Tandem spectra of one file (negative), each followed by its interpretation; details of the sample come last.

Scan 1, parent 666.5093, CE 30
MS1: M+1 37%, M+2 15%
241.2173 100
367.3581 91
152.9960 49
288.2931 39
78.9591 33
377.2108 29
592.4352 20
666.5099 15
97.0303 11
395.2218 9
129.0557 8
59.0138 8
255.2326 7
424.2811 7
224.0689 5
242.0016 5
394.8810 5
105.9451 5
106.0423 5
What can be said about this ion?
Tentative formulas, best first: C35H73NO8P- 0.87. Assuming C35H73NO8P-: main product ions: 592.4352 C31H63NO7P-, 424.2811 C20H43NO6P-, 395.2218 C18H36O7P-, 367.3581 C24H47O2-, 255.2326 C16H31O2-, 241.2173 C15H29O2-, 224.0689 C7H15NO5P-, 152.9960 C3H6O5P-, 129.0557 C6H9O3-, 97.0303 C5H5O2-, 78.9591 O3P-, 59.0138 C2H3O2-. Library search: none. RT = 12.8 min

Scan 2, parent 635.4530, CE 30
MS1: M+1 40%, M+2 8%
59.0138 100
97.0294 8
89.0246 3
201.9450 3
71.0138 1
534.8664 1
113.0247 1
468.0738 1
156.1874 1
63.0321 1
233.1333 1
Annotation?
Tentative composition C37H63O8-. This scan alone may not settle the call. Confidence 0.77. RT = 12.5 min.
Peak formulas, by exact mass: 59.0138 C2H3O2- | 97.0294 C5H5O2-

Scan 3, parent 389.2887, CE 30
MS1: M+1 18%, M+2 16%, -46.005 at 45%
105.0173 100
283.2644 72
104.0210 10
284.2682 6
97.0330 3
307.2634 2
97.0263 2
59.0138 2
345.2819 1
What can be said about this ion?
Tentative composition C21H41O6-. This ion alone may not settle the call. Much of the strong signal is not assigned to this ion. RT = 12.3 min

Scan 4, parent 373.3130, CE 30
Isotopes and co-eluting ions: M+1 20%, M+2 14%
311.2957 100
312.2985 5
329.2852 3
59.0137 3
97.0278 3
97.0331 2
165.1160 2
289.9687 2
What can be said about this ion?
Tentative formulas, best first: C25H41O2- 0.63. The first would be C25H42O2 as [M-H]-. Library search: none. RT = 12.9 min

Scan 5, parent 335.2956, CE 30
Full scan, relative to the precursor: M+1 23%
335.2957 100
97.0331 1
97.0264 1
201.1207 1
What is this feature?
Tentative composition C22H39O2-. RT = 12.5 min

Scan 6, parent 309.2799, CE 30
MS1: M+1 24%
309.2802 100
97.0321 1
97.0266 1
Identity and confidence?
Composition C20H37O2-; not identified further. Possibly formed in the source. RT = 12.7 min

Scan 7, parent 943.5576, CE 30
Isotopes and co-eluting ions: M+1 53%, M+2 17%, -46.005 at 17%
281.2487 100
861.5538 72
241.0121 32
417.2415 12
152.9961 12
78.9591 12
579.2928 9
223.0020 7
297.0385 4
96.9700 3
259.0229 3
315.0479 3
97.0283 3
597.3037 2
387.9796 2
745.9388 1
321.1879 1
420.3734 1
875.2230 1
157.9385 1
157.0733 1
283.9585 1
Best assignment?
Tentative composition C49H84O15P-. This ion alone may not settle the call. Confidence 0.80. RT = 12.8 min.
Peak formulas, by exact mass: 78.9591 O3P- | 152.9961 C3H6O5P- | 223.0020 C6H8O7P- | 241.0121 C6H10O8P- | 281.2487 C18H33O2- | 579.2928 C27H48O11P-

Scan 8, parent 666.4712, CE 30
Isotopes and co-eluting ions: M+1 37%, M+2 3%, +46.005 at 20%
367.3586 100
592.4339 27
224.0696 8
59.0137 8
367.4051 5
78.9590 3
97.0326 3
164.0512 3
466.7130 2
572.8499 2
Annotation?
A weak lead: LPC 24:0, C32H66NO7P, [M+CH3COO]-. Confidence 0.61. RT = 12.6 min.
Peak formulas, by exact mass: 59.0137 C2H3O2- | 224.0696 C7H15NO5P- | 367.3586 C24H47O2- | 592.4339 C31H63NO7P- (loss of C3H6O2)

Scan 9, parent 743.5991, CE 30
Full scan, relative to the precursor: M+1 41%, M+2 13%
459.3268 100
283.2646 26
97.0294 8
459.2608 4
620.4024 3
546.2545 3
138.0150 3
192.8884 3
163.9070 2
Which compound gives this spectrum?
Tentative composition C43H84O7P-. Confidence 0.85. RT = 12.4 min.
Peak formulas, by exact mass: 97.0294 C5H5O2- | 283.2646 C18H35O2- | 459.3268 C25H48O5P-

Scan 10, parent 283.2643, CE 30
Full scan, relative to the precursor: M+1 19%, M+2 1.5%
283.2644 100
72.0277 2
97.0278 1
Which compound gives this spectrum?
Composition C18H35O2-; not identified further. Possibly formed in the source. RT = 12.4 min

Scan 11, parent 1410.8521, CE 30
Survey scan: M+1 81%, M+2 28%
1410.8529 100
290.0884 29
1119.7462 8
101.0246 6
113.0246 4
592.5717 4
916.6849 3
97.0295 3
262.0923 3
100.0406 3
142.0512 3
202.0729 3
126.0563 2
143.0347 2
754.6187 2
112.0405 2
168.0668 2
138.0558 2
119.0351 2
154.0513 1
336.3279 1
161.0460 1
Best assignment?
Tentatively GM2 d18:1/20:0, CCCCCCCCCCCCCC=CC(O)C(COC1OC(CO)C(OC2OC(CO)C(OC3OC(CO)C(O)C(O)C3NC(C)=O)C(OC3(C(=O)O)CC(O)C(NC(C)=O)C(C(O)C(O)CO)O3)C2O)C(O)C1O)NC(=O)CCCCCCCCCCCCCCCCCCC or a related isomer (C69H125N3O26, [M-H]-). Likely class: Sphingolipids. Confidence 0.52. RT = 12.9 min.
Peak formulas, by exact mass: 97.0295 C5H5O2- | 100.0406 C4H6NO2- | 101.0246 C4H5O3- | 112.0405 C5H6NO2- | 113.0246 C5H5O3- | 119.0351 C4H7O4- | 126.0563 C6H8NO2- | 138.0558 C7H8NO2- | 142.0512 C6H8NO3- | 143.0347 C6H7O4- | 154.0513 C7H8NO3- | 161.0460 C6H9O5- | 168.0668 C8H10NO3- | 202.0729 C8H12NO5- | 262.0923 C10H16NO7- | 290.0884 C11H16NO8- | 336.3279 C22H42NO- | 1410.8529 C69H124N3O26- (precursor)
Candidates for C69H125N3O26 [M-H]-, with the chance of each: GM2 d18:1/20:0, CCCCCCCCCCCCCC=CC(O)C(COC1OC(CO)C(OC2OC(CO)C(OC3OC(CO)C(O)C(O)C3NC(C)=O)C(OC3(C(=O)O)CC(O)C(NC(C)=O)C(C(O)C(O)CO)O3)C2O)C(O)C1O)NC(=O)CCCCCCCCCCCCCCCCCCC 24% | GM2 d20:0/18:1, CCCCCCC=CCCCCCCCCCC(=O)NC(COC1OC(CO)C(OC2OC(CO)C(OC3OC(CO)C(O)C(O)C3NC(C)=O)C(OC3(C(=O)O)CC(O)C(NC(C)=O)C(C(O)C(O)CO)O3)C2O)C(O)C1O)C(O)CCCCCCCCCCCCCCCCC 21% | something else 55%

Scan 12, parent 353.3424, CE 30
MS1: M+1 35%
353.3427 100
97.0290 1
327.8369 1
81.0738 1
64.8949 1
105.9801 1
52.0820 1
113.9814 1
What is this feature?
Tentative composition C23H45O2-. Possibly formed in the source. RT = 12.9 min

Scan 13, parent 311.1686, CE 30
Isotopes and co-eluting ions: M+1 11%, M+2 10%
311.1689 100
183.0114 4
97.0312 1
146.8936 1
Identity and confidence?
Tentatively C11-LAS, CCCCCCC(CCCC)c1ccc(S(=O)(=O)O)cc1 or a related isomer (C17H28O3S, [M-H]-). Confidence 0.64. RT = 12.8 min.
Peak formulas, by exact mass: 183.0114 C8H7O3S- (loss of C9H20) | 311.1689 C17H27O3S- (precursor)
Candidates for C17H28O3S [M-H]-, with the chance of each: C11-LAS, CCCCCCC(CCCC)c1ccc(S(=O)(=O)O)cc1 23% | 4-undecan-3-ylbenzenesulfonic acid, CCCCCCCCC(CC)c1ccc(S(=O)(=O)O)cc1 7% | 4-undecylbenzenesulfonic acid, CCCCCCCCCCCc1ccc(S(=O)(=O)O)cc1 3% | something else 67%

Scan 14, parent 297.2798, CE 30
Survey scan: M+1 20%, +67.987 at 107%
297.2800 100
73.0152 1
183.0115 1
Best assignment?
Tentative composition C19H37O2-. This scan alone may not settle the call. RT = 12.6 min

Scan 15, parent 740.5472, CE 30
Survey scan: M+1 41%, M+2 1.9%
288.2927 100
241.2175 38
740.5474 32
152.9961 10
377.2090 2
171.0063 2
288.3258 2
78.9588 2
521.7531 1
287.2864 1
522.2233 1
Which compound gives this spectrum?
Tentative formulas, best first: C38H79NO10P- 0.86. Assuming C38H79NO10P-: assigned ions: 288.2927 C17H38NO2-, 241.2175 C15H29O2-, 152.9961 C3H6O5P-. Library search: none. RT = 12.5 min

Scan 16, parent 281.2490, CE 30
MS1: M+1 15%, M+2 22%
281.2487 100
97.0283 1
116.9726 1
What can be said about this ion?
Composition C18H33O2-; not identified further. Possibly formed in the source. RT = 12.4 min

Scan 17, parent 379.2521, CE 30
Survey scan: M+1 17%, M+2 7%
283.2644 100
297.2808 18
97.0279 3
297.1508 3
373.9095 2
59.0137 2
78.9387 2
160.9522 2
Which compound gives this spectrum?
Tentative formulas, best first: C19H39O5S- 0.67; C22H35O5- 0.09. The first would be C19H40O5S as [M-H]-. Assuming C19H39O5S-: main product ions: 297.2808 C19H37O2-, 283.2644 C18H35O2-. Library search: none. RT = 12.6 min

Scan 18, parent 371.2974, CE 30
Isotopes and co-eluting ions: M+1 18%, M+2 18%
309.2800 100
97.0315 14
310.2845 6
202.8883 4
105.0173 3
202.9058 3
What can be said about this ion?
Tentative formulas, best first: C25H39O2- 0.38. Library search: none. RT = 12.5 min

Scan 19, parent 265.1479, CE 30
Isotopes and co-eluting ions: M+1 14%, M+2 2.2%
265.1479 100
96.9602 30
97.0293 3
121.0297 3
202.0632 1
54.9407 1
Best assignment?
Likely Dodecyl sulfate, CCCCCCCCCCCCOS(=O)(=O)O or a close isomer (C12H26O4S, [M-H]-). Likely class: Organic sulfuric acids and derivatives. Confidence 0.74. RT = 13.0 min.
Peak formulas, by exact mass: 96.9602 HO4S- (loss of C12H24) | 97.0293 C5H5O2- (loss of C7H20O2S) | 265.1479 C12H25O4S- (precursor)
Candidates for C12H26O4S [M-H]-, with the chance of each: Dodecyl sulfate, CCCCCCCCCCCCOS(=O)(=O)O 74% | something else 26%

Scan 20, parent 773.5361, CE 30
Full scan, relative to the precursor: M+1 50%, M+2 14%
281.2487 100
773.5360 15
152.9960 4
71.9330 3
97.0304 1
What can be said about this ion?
Ion C42H78O10P-, likely [M-H]- of C42H79O10P; structure open. Likely class: Glycerophospholipids. Confidence 0.83. RT = 12.6 min.
Peak formulas, by exact mass: 152.9960 C3H6O5P- | 281.2487 C18H33O2- | 773.5360 C42H78O10P- (precursor)

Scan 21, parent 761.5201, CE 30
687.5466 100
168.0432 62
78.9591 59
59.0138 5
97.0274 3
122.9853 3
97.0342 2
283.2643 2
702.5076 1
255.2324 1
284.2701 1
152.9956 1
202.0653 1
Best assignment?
Composition C40H75NO10P-; not identified further. Likely class: Glycerophospholipids. What was isolated is the M+1 isotope of that ion. Confidence 0.96. The spectrum may be mixed. RT = 13.1 min

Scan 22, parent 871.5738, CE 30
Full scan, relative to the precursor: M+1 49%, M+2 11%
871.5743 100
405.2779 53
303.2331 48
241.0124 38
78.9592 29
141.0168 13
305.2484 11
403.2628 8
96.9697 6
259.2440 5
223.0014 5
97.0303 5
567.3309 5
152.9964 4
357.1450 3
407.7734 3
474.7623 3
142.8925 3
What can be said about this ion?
Probably PI O-38:4, C47H85O12P, as [M-H]-. Confidence 0.80. RT = 13.1 min.
Peak formulas, by exact mass: 78.9592 O3P- | 96.9697 H2O4P- | 97.0303 C5H5O2- | 152.9964 C3H6O5P- | 223.0014 C6H8O7P- | 241.0124 C6H10O8P- | 259.2440 C19H31- | 303.2331 C20H31O2- | 305.2484 C20H33O2- | 357.1450 C17H26O6P- | 567.3309 C27H52O10P- | 871.5743 C47H84O12P- (precursor)

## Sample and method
Sample origin: Mus musculus
MS platform: Thermo Q Exactive Plus Orbitrap
Study design: Mouse N2A cells lacking Piezo1 were transfected with an empty tdTomato vector (mock), TMEM120A or TMEM120B. Lipid profiles were compared to test whether TMEM120A changes cellular lipid content, which could explain its inhibition of PIEZO2 channels.
Time: 48 hours after transfection
Material: Neuro2A cells
Strain: N2A Piezo1 knockout cell line
Method: negative ionization, reversed phase lipidomics
Sample: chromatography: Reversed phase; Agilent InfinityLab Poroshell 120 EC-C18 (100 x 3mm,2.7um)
Study: Analysis of lipid profiles of N2A-Pz1-KO cells expressing tdTOMATO-vector (mock), TMEM120A, or TMEM120B
Accession: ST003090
